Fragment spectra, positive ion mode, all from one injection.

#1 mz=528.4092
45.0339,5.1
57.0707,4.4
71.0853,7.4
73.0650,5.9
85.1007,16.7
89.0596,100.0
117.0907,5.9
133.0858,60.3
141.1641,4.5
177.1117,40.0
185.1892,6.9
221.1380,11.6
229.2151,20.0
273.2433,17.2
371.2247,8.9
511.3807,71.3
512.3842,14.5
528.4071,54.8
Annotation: Tentatively CCCCCCCCCCOCCOCCOCCOCCOCCOCCOCCOCCO or a related isomer (C26H54O9, [M+NH4]+). Class: Organooxygen compounds. RT 9.7 min.
Possible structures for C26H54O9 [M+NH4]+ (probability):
  CCCCCCCCCCOCCOCCOCCOCCOCCOCCOCCOCCO 59%
  CC(C)CCCCCCCOCCOCCOCCOCCOCCOCCOCCOCCO 4%
  other 37%

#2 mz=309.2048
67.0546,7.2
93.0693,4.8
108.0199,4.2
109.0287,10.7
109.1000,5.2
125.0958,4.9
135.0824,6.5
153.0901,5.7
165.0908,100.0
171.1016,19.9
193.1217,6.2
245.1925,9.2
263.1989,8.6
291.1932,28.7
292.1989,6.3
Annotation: A weak lead: FA 18:4;O2, C18H28O4, [M+H]+. RT 9.4 min.

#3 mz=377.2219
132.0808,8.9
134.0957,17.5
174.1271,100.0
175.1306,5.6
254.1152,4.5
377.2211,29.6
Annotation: Tentative composition C24H29N2O2+. RT 9.6 min.

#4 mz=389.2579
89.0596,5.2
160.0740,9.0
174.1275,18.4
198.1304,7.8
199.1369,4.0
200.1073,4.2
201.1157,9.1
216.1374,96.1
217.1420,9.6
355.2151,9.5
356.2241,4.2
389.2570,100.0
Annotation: Tentative composition C26H33N2O+. RT 9.7 min.

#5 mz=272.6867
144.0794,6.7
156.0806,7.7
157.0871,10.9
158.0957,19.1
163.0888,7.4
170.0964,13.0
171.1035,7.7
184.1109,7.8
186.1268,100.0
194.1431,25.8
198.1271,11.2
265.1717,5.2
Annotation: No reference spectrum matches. Formula: undetermined. RT 9.5 min.

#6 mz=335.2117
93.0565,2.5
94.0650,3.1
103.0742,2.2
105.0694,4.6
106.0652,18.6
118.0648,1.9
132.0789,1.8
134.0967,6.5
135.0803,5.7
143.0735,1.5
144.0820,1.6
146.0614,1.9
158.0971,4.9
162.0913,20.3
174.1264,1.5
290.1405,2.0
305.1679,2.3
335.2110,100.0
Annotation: Tentative composition C22H27N2O+. RT 9.0 min.

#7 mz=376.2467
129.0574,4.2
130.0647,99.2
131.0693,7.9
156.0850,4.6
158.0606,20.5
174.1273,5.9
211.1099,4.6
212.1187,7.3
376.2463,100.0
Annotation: Tentative composition C22H34NO4+. RT 9.4 min.

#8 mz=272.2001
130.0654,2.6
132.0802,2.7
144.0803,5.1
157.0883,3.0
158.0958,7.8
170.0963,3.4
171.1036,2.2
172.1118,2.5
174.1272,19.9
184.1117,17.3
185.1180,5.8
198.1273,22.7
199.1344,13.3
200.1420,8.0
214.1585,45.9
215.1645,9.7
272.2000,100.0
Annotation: Tentative composition C18H26NO+. This scan alone may not settle the call. RT 8.9 min.

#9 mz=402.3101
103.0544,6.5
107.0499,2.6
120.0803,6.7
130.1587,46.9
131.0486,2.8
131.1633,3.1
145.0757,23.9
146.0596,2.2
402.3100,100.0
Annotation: Tentative composition C24H40N3O2+. RT 8.9 min.

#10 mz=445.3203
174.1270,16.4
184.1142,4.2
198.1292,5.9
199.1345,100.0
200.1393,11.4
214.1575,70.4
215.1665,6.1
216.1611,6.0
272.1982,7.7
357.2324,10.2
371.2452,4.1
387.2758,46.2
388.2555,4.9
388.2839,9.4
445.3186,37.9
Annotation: Tentative composition C30H41N2O+. RT 9.2 min.
Possible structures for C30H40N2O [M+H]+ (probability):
  Cc1cccc(NC23Nc4cccc(C)c4C2(C)CCC3(C)C)c1C1(C)CCC(C)(C)C1=O 13%
  Cc1ccc(C2(C)CCC(C)(C)C2=O)c(NC23Nc4cc(C)ccc4C2(C)CCC3(C)C)c1 5%
  other 82%

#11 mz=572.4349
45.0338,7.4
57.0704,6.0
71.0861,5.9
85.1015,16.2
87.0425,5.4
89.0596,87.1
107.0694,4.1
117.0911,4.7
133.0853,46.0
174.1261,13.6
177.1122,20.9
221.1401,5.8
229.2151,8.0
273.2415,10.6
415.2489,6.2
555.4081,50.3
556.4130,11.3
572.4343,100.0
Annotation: Tentatively CCCCCCCCCCOCCOCCOCCOCCOCCOCCOCCOCCOCCO or a related isomer (C28H58O10, [M+NH4]+). Class: Organooxygen compounds. RT 9.7 min.
Possible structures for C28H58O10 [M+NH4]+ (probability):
  CCCCCCCCCCOCCOCCOCCOCCOCCOCCOCCOCCOCCO 53%
  CC(C)CCCCCCCOCCOCCOCCOCCOCCOCCOCCOCCOCCO 4%
  other 43%

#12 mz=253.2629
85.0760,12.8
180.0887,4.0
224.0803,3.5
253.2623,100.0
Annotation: Tentative composition C16H33N2+. RT 9.4 min.

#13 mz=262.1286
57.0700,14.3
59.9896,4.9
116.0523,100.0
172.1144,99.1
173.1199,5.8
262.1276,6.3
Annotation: C12H24NOS2+; most likely C12H23NOS2 as [M+H]+. No structure assigned. RT 9.6 min.
Possible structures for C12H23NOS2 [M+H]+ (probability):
  CCCCN(CCCC)C(=S)SCC(C)=O (in silico) 15%
  CCCCN(CCCC)C(=S)SCC1CO1 (in silico) 3%
  other 82%

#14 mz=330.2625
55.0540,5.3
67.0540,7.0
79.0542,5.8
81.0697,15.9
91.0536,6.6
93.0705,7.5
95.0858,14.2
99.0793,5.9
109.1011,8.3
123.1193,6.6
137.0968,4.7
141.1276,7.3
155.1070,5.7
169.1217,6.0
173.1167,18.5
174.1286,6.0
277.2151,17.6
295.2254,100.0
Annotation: C18H36NO4+; most likely C18H32O4 as [M+NH4]+. No structure assigned. RT 9.0 min.

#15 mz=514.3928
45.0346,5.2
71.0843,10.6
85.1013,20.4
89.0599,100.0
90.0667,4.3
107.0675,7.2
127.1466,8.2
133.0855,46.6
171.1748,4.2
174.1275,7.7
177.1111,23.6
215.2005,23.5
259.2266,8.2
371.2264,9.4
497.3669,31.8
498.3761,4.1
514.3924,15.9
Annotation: [M+NH4]+ of C25H52O9; best candidate, uncertain: CCCCCCCCCOCCOCCOCCOCCOCCOCCOCCOCCO. RT 9.3 min.
Possible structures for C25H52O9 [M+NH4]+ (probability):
  CCCCCCCCCOCCOCCOCCOCCOCCOCCOCCOCCO 51%
  other 49%

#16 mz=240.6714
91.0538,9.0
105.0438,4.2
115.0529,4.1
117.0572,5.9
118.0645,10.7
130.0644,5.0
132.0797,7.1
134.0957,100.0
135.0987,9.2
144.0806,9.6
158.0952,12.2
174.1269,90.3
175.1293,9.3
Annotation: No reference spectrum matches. Formula: undetermined. RT 9.4 min.

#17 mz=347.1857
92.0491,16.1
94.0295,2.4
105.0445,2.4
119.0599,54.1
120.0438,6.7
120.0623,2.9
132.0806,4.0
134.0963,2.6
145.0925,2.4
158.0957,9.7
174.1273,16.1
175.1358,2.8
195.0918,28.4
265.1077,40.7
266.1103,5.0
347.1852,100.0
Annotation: C21H23N4O+; most likely C21H22N4O as [M+H]+. No structure assigned. RT 9.4 min.

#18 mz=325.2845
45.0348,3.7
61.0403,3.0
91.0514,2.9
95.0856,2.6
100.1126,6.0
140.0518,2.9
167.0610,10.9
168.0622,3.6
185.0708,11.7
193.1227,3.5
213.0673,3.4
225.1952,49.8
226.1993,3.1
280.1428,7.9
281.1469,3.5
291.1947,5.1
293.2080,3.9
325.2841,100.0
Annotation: Tentative composition C19H37N2O2+. RT 9.0 min.

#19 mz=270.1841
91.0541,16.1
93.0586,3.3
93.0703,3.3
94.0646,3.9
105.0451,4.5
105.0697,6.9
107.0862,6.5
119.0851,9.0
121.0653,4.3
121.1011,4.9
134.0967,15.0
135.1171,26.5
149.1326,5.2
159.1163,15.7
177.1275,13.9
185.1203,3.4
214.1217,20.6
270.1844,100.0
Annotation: C18H24NO+; most likely C18H23NO as [M+H]+. No structure assigned. RT 9.3 min.

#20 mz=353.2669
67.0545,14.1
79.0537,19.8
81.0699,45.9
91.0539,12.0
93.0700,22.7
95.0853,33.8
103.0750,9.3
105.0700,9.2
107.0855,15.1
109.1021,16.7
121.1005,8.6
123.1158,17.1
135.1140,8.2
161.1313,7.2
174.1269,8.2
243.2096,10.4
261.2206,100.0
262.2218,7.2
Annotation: A weak lead: MG 18:3, C21H36O4, [M+H]+. RT 9.5 min.

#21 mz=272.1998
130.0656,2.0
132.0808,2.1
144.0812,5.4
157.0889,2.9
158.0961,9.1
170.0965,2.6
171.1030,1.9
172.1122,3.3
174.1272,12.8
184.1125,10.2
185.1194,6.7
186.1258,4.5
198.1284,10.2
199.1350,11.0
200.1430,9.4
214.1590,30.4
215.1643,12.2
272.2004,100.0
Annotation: Tentative composition C18H26NO+. RT 9.6 min.

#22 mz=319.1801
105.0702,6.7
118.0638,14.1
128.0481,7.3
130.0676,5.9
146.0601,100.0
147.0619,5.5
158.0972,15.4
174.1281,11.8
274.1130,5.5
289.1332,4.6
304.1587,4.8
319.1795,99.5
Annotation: Tentative composition C21H23N2O+. RT 9.6 min.

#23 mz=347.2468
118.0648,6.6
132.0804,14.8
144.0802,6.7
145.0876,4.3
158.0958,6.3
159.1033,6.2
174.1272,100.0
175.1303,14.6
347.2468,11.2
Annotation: The ion at 174.1272 would be the monomer if this is a proton-bound dimer. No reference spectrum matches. Formula candidates: C24H31N2+ (score 0.88, explains 89%). By mass alone: 174.1272 C12H16N+, 158.0958 C11H12N+, 144.0802 C10H10N+, 132.0804 C9H10N+, 118.0648 C8H8N+. RT 9.7 min.

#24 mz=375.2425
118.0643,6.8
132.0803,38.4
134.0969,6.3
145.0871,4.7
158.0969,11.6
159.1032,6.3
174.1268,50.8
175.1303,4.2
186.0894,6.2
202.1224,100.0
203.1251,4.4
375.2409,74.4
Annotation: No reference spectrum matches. Formula: undetermined. By mass alone: 174.1268 C12H16N+, 132.0803 C9H10N+, 118.0643 C8H8N+. RT 9.6 min.

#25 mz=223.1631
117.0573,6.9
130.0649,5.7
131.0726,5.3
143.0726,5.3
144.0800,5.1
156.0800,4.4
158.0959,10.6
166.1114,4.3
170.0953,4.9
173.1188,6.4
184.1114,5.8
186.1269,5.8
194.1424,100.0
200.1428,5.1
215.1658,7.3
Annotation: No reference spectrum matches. Formula: undetermined. RT 9.2 min.

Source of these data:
MS platform: ESI-qQTOF Impact II
Study design: Streptomyces sp. BRA-346 was grown in A1 medium with chemical elicitors (ampicillin, sodium butyrate, procaine) or without, to test effects on secondary metabolism, especially epoxyketone peptides. Ethyl acetate extracts were profiled by UPLC-MS/MS with blank medium and DMSO controls.
Method: positive mode UPLC-MS/MS
Run type: medium control
Medium: A1 medium
Extract: ethyl acetate crude extract
Dataset: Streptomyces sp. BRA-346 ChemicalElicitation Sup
